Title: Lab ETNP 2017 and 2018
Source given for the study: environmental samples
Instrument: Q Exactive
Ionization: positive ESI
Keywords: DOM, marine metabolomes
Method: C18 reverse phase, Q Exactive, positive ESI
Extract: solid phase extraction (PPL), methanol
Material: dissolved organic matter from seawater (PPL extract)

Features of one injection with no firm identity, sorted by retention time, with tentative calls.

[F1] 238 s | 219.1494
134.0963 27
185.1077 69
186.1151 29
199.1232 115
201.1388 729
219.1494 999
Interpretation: [M+H]+ of C13H18N2O; best candidate, uncertain: 9-amino-1,2,3,4,5,6,7,8-octahydroacridin-1-ol, Nc1c2c(nc3c1C(O)CCC3)CCCC2.
Ranked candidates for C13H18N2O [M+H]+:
- 9-amino-1,2,3,4,5,6,7,8-octahydroacridin-1-ol, Nc1c2c(nc3c1C(O)CCC3)CCCC2 0.63
- other 0.37
Fragment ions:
- 219.1494: C13H19N2O+ precursor
- 201.1388: C13H17N2+ (H2O lost)
- 185.1077: C12H13N2+ (CH6O lost)

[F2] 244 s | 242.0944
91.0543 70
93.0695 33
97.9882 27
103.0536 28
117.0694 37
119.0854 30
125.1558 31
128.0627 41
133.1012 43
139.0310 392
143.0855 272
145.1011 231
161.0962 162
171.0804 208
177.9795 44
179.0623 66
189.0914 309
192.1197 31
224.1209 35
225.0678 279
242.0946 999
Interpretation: Tentative composition C12H17ClNO2+.
Fragment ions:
- 242.0946: C12H17ClNO2+ precursor
- 225.0678: C12H14ClO2+ (NH3 lost)
- 179.0623: C11H12Cl+ (CH5NO2 lost)
- 161.0962: C11H13O+ (CH4ClNO lost)
- 145.1011: C11H13+ (CH4ClNO2 lost)
- 143.0855: C11H11+ (CH6ClNO2 lost)
- 139.0310: C8H8Cl+
- 133.1012: C10H13+
- 128.0627: C10H8+•
- 119.0854: C9H11+
- 117.0694: C9H9+
- 103.0536: C8H7+
- 93.0695: C7H9+
- 91.0543: C7H7+

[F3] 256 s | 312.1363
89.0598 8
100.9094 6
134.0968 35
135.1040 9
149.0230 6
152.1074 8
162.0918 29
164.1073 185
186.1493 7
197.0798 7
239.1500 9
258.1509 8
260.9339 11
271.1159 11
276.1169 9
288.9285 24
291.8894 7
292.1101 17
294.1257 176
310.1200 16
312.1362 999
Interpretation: Tentative composition C17H23KNO2+. Another ion of the same compound would help confirm this.
Fragment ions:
- 312.1362: C17H23KNO2+ precursor
- 294.1257: C17H21KNO+ (H2O lost)
- 164.1073: C10H14NO+
- 162.0918: C10H12NO+
- 152.1074: C9H14NO+
- 134.0968: C9H12N+

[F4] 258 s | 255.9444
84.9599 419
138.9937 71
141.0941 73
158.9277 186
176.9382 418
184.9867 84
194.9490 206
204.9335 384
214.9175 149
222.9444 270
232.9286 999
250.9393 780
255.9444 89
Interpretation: Likely inorganic or metal-containing ion.

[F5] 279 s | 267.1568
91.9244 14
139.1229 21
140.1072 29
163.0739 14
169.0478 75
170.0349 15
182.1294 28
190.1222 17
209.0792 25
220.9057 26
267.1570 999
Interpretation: Low-mass fragments fit 139.1229 C8H15N2+. Formula: undetermined. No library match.

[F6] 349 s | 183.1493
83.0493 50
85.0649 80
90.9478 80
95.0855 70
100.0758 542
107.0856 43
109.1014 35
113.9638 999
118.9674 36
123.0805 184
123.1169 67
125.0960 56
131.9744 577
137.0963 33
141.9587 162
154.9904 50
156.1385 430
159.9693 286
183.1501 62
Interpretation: Likely formula C10H18N2O ([M+H]+, ion C10H19N2O+). Much of the strong signal is not assigned to this ion.

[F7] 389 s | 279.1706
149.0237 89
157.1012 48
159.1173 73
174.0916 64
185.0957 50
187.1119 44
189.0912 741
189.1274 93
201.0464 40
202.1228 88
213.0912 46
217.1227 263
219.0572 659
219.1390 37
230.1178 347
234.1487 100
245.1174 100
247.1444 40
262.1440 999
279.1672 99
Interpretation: Precursor loses NH3 to 262.1440, CH3NO to 234.1487. Low-mass fragments fit 159.1173 C12H15+. Formula: undetermined. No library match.

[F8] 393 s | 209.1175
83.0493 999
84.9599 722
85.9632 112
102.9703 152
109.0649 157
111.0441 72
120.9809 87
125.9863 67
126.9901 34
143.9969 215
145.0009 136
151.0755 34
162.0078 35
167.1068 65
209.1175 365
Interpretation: Ion formula C12H17O3+; adduct and structure open.

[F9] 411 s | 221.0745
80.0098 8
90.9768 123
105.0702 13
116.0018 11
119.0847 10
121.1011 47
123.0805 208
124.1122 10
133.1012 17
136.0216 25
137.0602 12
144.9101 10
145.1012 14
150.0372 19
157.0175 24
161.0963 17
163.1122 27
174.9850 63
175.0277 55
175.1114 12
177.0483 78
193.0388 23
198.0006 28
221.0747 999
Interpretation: [M+H]+ of C11H12N2OS; best candidate, uncertain: 2-(4-Morpholinyl)benzothiazole, c1ccc2sc(N3CCOCC3)nc2c1. The call may need more than this one scan.
Ranked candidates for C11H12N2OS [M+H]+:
- 2-(4-Morpholinyl)benzothiazole, c1ccc2sc(N3CCOCC3)nc2c1 0.55
- other 0.45
Fragment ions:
- 221.0747: C11H13N2OS+ precursor
- 177.0483: C9H9N2S+ (C2H4O lost)
- 161.0963: C11H13O+ (N2S lost)
- 150.0372: C8H8NS+ (C3H5NO lost)
- 145.1012: C11H13+ (N2OS lost)
- 136.0216: C7H6NS+ (C4H7NO lost)
- 133.1012: C10H13+ (CN2OS lost)
- 123.0805: C8H11O+ (C3H2N2S lost)
- 121.1011: C9H13+ (C2N2OS lost)
- 119.0847: C9H11+
- 105.0702: C8H9+

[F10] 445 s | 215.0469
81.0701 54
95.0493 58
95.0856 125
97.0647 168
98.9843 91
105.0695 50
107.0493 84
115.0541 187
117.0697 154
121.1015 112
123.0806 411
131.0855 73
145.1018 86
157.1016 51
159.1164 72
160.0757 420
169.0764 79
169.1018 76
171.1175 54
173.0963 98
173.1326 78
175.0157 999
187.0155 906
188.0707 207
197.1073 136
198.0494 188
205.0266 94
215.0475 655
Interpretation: Likely formula C9H11O4P ([M+H]+, ion C9H12O4P+).
Fragment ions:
- 215.0475: C9H12O4P+ precursor
- 187.0155: C7H8O4P+ (C2H4 lost)
- 175.0157: C6H8O4P+ (C3H4 lost)
- 123.0806: C8H11O+ (CHO3P lost)
- 117.0697: C9H9+ (H3PO4 lost)
- 115.0541: C9H7+ (H5O4P lost)
- 107.0493: C7H7O+
- 105.0695: C8H9+
- 98.9843: H4O4P+
- 97.0647: C6H9O+
- 95.0856: C7H11+
- 95.0493: C6H7O+
- 81.0701: C6H9+

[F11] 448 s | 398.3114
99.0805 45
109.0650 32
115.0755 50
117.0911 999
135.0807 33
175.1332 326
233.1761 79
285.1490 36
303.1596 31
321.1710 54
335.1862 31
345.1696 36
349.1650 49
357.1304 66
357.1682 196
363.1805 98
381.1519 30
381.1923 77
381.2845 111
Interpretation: Likely formula C19H40O7 ([M+NH4]+, ion C19H44NO7+). Likely class: Organooxygen compounds. A better scan would help confirm this.
Ranked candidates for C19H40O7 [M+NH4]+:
- COCC(C)OCC(C)OCC(C)OCC(C)OCC(C)OCC(C)O 0.21
- COC(C)COC(C)COC(C)COC(C)COC(C)COC(C)CO 0.17
- COCCCOCCCOCCCOCCCOCCCOCCCO 0.03
- other 0.59
Fragment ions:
- 381.2845: C19H41O7+ (NH3 lost)
- 175.1332: C9H19O3+
- 117.0911: C6H13O2+
- 115.0755: C6H11O2+
- 99.0805: C6H11O+

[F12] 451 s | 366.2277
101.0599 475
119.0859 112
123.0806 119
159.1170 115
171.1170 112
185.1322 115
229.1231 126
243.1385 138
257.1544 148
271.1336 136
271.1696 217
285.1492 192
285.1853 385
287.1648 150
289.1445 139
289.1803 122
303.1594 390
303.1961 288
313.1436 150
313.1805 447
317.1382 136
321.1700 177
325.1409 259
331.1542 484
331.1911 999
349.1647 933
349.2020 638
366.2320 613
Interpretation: Precursor loses NH3 to 349.2020, H2O + NH3 to 331.1911, C2H7N to 321.1700. Low-mass fragments fit 171.1170 C13H15+, 159.1170 C12H15+, 123.0806 C8H11O+, 119.0859 C9H11+, 101.0599 C5H9O2+. Formula: undetermined. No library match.

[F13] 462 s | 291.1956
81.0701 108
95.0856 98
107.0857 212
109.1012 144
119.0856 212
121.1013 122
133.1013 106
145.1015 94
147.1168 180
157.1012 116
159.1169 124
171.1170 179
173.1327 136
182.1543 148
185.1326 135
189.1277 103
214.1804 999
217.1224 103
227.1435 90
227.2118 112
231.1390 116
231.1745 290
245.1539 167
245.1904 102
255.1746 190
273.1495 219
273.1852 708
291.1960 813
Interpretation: Likely formula C18H26O3 ([M+H]+, ion C18H27O3+).
Fragment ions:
- 291.1960: C18H27O3+ precursor
- 273.1852: C18H25O2+ (H2O lost)
- 255.1746: C18H23O+ (2 H2O lost)
- 245.1904: C17H25O+ (CH2O2 lost)
- 245.1539: C16H21O2+ (C2H6O lost)
- 231.1745: C16H23O+ (C2H4O2 lost)
- 231.1390: C15H19O2+ (C3H8O lost)
- 227.1435: C16H19O+ (C2H8O2 lost)
- 217.1224: C14H17O2+ (C4H10O lost)
- 189.1277: C13H17O+
- 185.1326: C14H17+
- 173.1327: C13H17+
- 171.1170: C13H15+
- 159.1169: C12H15+
- 157.1012: C12H13+
- 147.1168: C11H15+
- 145.1015: C11H13+
- 133.1013: C10H13+
- 121.1013: C9H13+
- 119.0856: C9H11+
- 109.1012: C8H13+
- 107.0857: C8H11+
- 95.0856: C7H11+
- 81.0701: C6H9+

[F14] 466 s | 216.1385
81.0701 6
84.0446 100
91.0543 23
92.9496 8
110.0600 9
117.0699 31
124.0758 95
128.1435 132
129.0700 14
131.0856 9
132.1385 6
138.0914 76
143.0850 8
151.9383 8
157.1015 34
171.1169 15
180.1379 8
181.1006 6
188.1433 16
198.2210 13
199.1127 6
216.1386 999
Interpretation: Likely formula C14H17NO ([M+H]+, ion C14H18NO+).
Ranked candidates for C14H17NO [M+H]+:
- 5-benzyl-1,2,5,6,7,8-hexahydropyrrolizin-3-one, O=C1CCC2CCC(Cc3ccccc3)N12 0.45
- other 0.55
Fragment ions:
- 216.1386: C14H18NO+ precursor
- 199.1127: C14H15O+ (NH3 lost)
- 188.1433: C13H18N+ (CO lost)
- 181.1006: C14H13+ (H2O + NH3 lost)
- 171.1169: C13H15+ (CH3NO lost)
- 157.1015: C12H13+ (C2H5NO lost)
- 143.0850: C11H11+ (C3H7NO lost)
- 138.0914: C8H12NO+ (C6H6 lost)
- 131.0856: C10H11+ (C4H7NO lost)
- 129.0700: C10H9+ (C4H9NO lost)
- 124.0758: C7H10NO+ (C7H8 lost)
- 117.0699: C9H9+ (C5H9NO lost)
- 110.0600: C6H8NO+
- 91.0543: C7H7+
- 84.0446: C4H6NO+
- 81.0701: C6H9+

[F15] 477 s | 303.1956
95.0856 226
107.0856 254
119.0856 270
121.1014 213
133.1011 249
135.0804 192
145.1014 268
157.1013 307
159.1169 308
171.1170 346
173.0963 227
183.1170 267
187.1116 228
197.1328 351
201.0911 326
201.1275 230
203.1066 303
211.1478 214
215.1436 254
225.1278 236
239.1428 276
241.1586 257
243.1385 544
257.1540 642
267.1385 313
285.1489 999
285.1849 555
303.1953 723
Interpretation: Ion formula C19H27O3+; adduct and structure open.
Fragment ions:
- 303.1953: C19H27O3+ precursor
- 285.1849: C19H25O2+ (H2O lost)
- 257.1540: C17H21O2+ (C2H6O lost)
- 243.1385: C16H19O2+ (C3H8O lost)
- 241.1586: C17H21O+ (C2H6O2 lost)
- 239.1428: C17H19O+ (C2H8O2 lost)
- 225.1278: C16H17O+ (C3H10O2 lost)
- 215.1436: C15H19O+ (C4H8O2 lost)
- 211.1478: C16H19+ (C3H8O3 lost)
- 203.1066: C13H15O2+
- 201.1275: C14H17O+
- 201.0911: C13H13O2+
- 197.1328: C15H17+
- 187.1116: C13H15O+
- 183.1170: C14H15+
- 173.0963: C12H13O+
- 171.1170: C13H15+
- 159.1169: C12H15+
- 157.1013: C12H13+
- 145.1014: C11H13+
- 135.0804: C9H11O+
- 133.1011: C10H13+
- 121.1014: C9H13+
- 119.0856: C9H11+
- 107.0856: C8H11+
- 95.0856: C7H11+
